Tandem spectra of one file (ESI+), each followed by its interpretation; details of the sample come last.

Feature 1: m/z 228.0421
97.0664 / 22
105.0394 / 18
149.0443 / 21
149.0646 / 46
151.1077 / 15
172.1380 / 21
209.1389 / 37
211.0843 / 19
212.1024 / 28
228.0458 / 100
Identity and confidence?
By mass alone: 97.0664 C6H9O+. Elutes at 6.8 min.

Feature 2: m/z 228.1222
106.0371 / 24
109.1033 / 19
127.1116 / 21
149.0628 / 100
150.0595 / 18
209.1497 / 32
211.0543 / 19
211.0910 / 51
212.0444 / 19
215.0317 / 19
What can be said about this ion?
Tentative composition C11H18NO4+. This scan alone may not settle the call. Much of the strong signal is not assigned to this ion. Elutes at 4.2 min.

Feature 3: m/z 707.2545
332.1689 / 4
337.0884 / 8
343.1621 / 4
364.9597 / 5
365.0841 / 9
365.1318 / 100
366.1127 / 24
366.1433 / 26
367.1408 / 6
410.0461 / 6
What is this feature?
Formula candidates: C34H43O16+, score 0.33. Elutes at 6.8 min.

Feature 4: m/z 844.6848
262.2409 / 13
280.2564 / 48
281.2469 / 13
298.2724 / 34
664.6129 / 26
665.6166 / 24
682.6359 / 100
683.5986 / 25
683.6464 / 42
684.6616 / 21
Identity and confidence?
C48H94NO10+; most likely C48H93NO10 as [M+H]+. No structure assigned. Confidence 0.75. Elutes at 8.1 min.
Annotated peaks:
281.2469: C18H33O2+
298.2724: C18H36NO2+
665.6166: C46H81O2+ loss of C2H13NO8
682.6359: C42H84NO5+ loss of C6H10O5
683.5986: C45H79O4+ loss of C3H15NO6
684.6616: C46H86NO2+ loss of C2H8O8

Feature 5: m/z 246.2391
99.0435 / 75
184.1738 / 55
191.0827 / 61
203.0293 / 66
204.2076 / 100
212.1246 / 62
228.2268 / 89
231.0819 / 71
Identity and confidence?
Tentative composition C14H32NO2+. This scan alone may not settle the call. Elutes at 4.0 min.

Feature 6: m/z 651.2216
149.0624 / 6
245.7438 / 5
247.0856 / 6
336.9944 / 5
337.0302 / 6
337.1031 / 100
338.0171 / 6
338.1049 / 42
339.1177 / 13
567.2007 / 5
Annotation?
Tentative composition C36H36NaO10+. Confidence 0.57. Elutes at 1.5 min.

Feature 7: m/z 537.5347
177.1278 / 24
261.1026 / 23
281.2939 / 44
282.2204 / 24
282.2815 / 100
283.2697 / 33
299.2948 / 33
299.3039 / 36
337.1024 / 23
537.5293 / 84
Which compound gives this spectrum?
Tentative composition C34H69N2O2+. Confidence 0.58. Elutes at 8.4 min.
Annotated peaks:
177.1278: C12H17O+
281.2939: C18H37N2+
282.2815: C18H36NO+
299.2948: C19H39O2+
299.3039: C18H39N2O+
537.5293: precursor
Chance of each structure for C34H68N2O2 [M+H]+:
N-[2-(hexadecanoylamino)ethyl]hexadecanamide, CCCCCCCCCCCCCCCC(=O)NCCNC(=O)CCCCCCCCCCCCCCC: 38%
2-hexyl-N-[2-(2-hexyldecanoylamino)ethyl]decanamide, CCCCCCCCC(CCCCCC)C(=O)NCCNC(=O)C(CCCCCC)CCCCCCCC: 8%
not listed: 54%

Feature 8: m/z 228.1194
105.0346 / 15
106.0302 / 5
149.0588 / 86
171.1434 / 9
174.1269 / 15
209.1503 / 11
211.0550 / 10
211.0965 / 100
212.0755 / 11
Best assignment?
Formula candidates: C9H19NNaO4+, score 0.41. Elutes at 4.9 min.

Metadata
MS platform: maXis
Sample metadata: method: reverse phase C18, positive ESI, maXis II; run type: blank
Study: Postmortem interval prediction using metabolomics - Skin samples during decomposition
